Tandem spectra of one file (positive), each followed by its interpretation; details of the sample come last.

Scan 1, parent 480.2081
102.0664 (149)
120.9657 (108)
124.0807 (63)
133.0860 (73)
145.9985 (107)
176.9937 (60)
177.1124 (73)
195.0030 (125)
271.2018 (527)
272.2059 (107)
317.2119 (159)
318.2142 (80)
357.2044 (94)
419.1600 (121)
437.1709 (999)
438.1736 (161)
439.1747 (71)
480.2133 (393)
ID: Ion formula probably C22H36NNaO7P+. Another ion of the same compound would help confirm this. RT 8.7 min.
Assigned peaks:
- 317.2119 = C20H29O3+
- 419.1600 = C20H29NaO6P+
- 437.1709 = C20H31NaO7P+
- 480.2133 = C22H36NNaO7P+ precursor

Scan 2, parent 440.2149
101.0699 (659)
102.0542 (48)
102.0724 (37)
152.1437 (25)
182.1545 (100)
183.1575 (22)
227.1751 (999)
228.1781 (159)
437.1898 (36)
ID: Ion formula probably C22H35NO6P+. Another ion of the same compound would help confirm this. Some main peaks are unassigned, so the spectrum may be mixed. RT 8.7 min.

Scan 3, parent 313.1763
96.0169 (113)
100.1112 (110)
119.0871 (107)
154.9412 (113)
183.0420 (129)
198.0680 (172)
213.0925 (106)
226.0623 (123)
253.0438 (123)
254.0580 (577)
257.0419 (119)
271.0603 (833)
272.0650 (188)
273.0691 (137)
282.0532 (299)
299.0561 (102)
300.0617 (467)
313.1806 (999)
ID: Small ions: 100.1112 C6H14N+, 96.0169 C3H2N3O+. No confident formula. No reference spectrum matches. RT 8.9 min.

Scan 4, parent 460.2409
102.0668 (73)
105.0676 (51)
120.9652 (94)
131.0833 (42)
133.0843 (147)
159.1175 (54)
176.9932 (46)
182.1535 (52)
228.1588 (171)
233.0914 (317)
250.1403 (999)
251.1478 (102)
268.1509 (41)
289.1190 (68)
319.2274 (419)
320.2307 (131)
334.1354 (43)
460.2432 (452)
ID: Likely formula C20H40NO7P ([M+Na]+, ion C20H40NNaO7P+). RT 9.0 min.
Assigned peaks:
- 159.1175 = C12H15+
- 182.1535 = C11H20NO+
- 228.1588 = C12H22NO3+
- 334.1354 = C12H26NNaO6P+
- 460.2432 = C20H40NNaO7P+ precursor

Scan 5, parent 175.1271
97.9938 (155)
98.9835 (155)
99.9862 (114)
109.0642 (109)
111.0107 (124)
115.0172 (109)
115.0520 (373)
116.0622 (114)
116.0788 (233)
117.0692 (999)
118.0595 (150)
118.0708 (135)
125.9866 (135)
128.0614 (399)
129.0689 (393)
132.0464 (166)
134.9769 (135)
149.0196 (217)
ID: No confident formula. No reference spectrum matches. RT 9.0 min.

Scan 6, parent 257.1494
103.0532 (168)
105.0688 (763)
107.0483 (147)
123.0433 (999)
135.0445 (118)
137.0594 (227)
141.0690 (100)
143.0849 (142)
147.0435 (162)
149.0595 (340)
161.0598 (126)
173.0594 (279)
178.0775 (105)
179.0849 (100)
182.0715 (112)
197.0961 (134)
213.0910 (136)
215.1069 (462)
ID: Formula candidates: C17H21O2+, score 0.38. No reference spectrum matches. RT 9.1 min.

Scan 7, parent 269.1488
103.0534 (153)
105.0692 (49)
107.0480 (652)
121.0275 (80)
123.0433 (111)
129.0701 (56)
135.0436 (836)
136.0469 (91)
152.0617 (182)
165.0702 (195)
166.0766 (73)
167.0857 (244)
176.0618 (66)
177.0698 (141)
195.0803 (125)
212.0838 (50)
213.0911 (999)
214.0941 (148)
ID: Ion formula probably C18H21O2+. This scan alone may not settle the call. RT 9.2 min.
Assigned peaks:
- 103.0534 = C8H7+
- 105.0692 = C8H9+
- 107.0480 = C7H7O+
- 121.0275 = C7H5O2+
- 123.0433 = C7H7O2+
- 129.0701 = C10H9+
- 135.0436 = C8H7O2+
- 165.0702 = C13H9+
- 167.0857 = C13H11+
- 195.0803 = C14H11O+
- 213.0911 = C14H13O2+

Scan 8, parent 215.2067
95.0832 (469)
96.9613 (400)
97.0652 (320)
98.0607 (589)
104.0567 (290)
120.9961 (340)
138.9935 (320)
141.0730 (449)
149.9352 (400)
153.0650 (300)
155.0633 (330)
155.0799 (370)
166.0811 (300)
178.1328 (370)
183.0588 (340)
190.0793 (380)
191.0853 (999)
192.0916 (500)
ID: No confident formula. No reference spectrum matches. RT 9.4 min.

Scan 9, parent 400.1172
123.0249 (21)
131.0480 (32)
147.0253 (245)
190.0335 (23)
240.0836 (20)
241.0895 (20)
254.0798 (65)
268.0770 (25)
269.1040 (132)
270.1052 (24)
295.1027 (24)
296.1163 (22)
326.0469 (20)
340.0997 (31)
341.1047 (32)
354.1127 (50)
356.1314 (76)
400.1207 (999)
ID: Mass differences fit CH2O2 to 354.1127, C2H4O2 to 340.0997, C5H8O4 to 268.0770. No confident formula. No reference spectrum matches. RT 9.5 min.

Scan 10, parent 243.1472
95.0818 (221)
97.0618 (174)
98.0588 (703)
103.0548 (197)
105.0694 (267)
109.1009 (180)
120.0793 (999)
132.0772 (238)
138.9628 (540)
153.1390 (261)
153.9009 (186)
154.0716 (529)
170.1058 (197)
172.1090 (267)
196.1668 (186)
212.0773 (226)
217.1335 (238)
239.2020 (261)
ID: Ion formula probably C15H19N2O+. This scan alone may not settle the call. Some main peaks are unassigned, so the spectrum may be mixed. RT 9.6 min.

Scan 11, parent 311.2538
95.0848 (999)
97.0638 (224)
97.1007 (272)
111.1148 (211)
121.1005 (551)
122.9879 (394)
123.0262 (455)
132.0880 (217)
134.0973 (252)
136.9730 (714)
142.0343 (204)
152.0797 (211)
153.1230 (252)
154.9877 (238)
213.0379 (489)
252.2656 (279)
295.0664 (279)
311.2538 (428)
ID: Ion formula probably C19H35O3+. This scan alone may not settle the call. Some main peaks are unassigned, so the spectrum may be mixed. RT 9.7 min.

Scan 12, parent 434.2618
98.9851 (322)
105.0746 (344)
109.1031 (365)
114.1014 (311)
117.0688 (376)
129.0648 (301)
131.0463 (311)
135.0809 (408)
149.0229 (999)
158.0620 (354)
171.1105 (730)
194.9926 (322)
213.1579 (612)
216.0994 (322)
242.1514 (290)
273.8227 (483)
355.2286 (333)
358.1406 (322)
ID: Ion formula probably C21H41NO6P+. Another ion of the same compound would help confirm this. RT 9.8 min.

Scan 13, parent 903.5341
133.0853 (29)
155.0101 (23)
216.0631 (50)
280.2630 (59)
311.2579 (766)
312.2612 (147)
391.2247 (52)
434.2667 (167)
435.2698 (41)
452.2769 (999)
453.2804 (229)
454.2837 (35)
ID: Ion formula probably C42H85N2O14P2+. Class: Glycerophospholipids. RT 9.8 min.
Assigned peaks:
- 280.2630 = C18H34NO+

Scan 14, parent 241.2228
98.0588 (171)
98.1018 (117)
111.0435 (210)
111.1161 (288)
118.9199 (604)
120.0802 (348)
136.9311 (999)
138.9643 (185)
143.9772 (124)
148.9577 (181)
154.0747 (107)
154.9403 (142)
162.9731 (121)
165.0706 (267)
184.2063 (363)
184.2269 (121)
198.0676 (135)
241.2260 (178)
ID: No confident formula. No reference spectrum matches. RT 9.9 min.

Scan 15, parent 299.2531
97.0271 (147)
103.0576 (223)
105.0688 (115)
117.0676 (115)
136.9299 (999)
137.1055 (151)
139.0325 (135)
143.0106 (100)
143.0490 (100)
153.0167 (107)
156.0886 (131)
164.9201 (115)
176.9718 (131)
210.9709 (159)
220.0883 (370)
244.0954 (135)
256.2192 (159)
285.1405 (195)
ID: Ion formula probably C18H35O3+. This scan alone may not settle the call. Some main peaks are unassigned, so the spectrum may be mixed. RT 9.9 min.

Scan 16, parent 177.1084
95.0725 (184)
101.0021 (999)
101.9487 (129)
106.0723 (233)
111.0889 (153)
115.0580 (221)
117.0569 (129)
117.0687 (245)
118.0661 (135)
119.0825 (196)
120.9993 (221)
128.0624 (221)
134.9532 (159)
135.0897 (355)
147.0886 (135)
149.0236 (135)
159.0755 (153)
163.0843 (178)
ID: No confident formula. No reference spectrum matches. RT 10.0 min.

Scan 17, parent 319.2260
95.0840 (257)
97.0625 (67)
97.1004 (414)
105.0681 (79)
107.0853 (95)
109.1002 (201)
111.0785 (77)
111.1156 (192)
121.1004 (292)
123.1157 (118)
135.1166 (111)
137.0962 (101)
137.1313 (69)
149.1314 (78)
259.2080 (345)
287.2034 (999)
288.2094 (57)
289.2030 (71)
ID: Mass differences fit C2H4O2 to 259.2080. Small ions: 135.1166 C10H15+, 111.1156 C8H15+, 97.1004 C7H13+. Formula candidates: C17H35O3S+, score 0.48. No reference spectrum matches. RT 10.1 min.

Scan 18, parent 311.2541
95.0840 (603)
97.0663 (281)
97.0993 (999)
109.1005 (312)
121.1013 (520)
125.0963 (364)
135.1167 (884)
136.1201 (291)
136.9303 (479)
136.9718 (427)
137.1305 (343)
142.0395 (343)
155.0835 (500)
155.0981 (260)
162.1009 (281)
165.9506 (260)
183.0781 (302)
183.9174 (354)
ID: Small ions: 135.1167 C10H15+, 121.1013 C9H13+, 97.0993 C7H13+. Formula candidates: C19H35O3+, score 0.31. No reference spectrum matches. RT 10.4 min.

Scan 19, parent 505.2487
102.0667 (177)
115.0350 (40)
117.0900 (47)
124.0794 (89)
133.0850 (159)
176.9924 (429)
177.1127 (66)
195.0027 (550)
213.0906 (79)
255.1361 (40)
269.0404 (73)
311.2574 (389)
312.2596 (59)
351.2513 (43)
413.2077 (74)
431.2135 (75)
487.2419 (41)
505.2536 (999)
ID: Likely formula C22H43O9P ([M+Na]+, ion C22H43NaO9P+). Class: Glycerophospholipids. RT 10.5 min.
Assigned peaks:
- 115.0350 = C3H8NaO3+
- 117.0900 = C6H13O2+
- 213.0906 = C14H13O2+
- 487.2419 = C22H41NaO8P+
- 505.2536 = C22H43NaO9P+ precursor

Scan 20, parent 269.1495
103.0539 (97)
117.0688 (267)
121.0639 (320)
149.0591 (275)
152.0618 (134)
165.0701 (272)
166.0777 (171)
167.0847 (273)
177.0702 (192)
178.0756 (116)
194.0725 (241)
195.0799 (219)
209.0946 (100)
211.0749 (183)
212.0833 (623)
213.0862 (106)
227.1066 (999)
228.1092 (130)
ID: Formula candidates: C18H21O2+, score 0.42. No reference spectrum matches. RT 10.7 min.

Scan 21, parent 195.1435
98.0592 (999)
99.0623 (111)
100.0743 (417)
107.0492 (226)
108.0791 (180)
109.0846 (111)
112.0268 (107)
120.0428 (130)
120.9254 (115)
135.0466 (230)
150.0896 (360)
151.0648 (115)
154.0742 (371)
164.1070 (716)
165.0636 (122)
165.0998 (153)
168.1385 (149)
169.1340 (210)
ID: No confident formula. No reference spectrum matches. RT 10.9 min.

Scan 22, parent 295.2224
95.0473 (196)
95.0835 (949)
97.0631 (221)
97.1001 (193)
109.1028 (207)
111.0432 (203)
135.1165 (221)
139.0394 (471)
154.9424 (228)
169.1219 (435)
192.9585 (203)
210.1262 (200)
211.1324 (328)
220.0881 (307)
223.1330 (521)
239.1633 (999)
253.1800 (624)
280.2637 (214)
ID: Small ions: 97.1001 C7H13+. No confident formula. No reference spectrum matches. RT 11.0 min.

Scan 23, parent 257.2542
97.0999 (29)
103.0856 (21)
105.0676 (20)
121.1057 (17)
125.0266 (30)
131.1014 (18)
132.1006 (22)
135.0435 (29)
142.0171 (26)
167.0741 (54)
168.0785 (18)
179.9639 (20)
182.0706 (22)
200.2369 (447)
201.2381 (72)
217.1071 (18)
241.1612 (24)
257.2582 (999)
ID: Ion formula probably C15H33N2O+. This scan alone may not settle the call. RT 11.1 min.
Assigned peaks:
- 97.0999 = C7H13+
- 103.0856 = C4H11N2O+
- 105.0676 = C8H9+
- 200.2369 = C13H30N+
- 257.2582 = C15H33N2O+ precursor

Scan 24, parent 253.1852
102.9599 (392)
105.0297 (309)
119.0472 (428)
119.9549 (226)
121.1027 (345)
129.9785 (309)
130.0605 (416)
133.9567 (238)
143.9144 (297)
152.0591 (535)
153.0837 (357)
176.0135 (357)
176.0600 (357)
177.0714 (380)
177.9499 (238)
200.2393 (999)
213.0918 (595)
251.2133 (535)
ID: No confident formula. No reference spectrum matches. RT 11.1 min.

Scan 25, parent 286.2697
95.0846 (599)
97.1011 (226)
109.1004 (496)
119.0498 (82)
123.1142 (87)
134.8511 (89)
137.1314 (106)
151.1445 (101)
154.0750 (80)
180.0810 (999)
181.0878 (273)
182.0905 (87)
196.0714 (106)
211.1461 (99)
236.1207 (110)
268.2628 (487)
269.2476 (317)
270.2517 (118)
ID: Ion formula probably C17H36NO2+. RT 11.1 min.
Assigned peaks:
- 95.0846 = C7H11+
- 97.1011 = C7H13+
- 109.1004 = C8H13+
- 137.1314 = C10H17+
- 268.2628 = C17H34NO+
- 269.2476 = C17H33O2+

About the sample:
Organism: Photorhabdus or Xenorhabdus
MS platform: impact
Preparation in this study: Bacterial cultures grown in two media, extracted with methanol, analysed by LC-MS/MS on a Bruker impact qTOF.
This injection: method: Bruker impact qTOF LC-MS/MS; material: bacterial culture extract; extract: methanol
Study: PhotoXeno Thai screen
Repository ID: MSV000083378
